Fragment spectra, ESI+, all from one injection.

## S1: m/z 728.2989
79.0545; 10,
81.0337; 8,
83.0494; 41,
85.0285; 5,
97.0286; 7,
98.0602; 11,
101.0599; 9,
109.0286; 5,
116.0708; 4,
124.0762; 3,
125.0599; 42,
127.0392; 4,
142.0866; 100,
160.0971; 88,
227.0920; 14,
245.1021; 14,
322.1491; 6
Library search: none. Formula candidates: C30H50NO19+ 0.88. Assuming C30H50NO19+: fragments: 245.1021 C11H17O6+, 227.0920 C11H15O5+, 160.0971 C7H14NO3+, 125.0599 C7H9O2+, 83.0494 C5H7O+, 79.0545 C6H7+. Retention 7.4 min.

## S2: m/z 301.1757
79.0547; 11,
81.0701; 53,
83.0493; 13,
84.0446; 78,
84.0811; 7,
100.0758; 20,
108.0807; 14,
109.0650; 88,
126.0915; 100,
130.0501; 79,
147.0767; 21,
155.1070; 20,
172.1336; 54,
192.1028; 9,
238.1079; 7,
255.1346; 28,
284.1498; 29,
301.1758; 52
Peaks explained: 130.0501 C5H8NO3+, 126.0915 C7H12NO+, 109.0650 C7H9O+, 84.0446 C4H6NO+. C14H25N2O5+; most likely C14H24N2O5 as [M+H]+. No structure assigned. Class: Carboxylic acids and derivatives. Retention 7.4 min.

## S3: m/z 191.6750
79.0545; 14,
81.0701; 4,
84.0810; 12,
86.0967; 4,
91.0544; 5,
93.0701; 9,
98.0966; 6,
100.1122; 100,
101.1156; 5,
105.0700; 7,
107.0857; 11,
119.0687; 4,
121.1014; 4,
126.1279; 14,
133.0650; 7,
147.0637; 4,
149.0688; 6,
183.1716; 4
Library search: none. Formula: undetermined. Retention 7.6 min.

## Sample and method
Organism or sample type: Solanum lycopersicum
Mass spectrometer: Q Exactive
Preparation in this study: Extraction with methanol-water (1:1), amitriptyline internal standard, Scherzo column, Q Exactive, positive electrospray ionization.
Extract: methanol-water (1:1)
Material: Roots
Method: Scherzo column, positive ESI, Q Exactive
Study: Tomato Endophyte Positive Mode
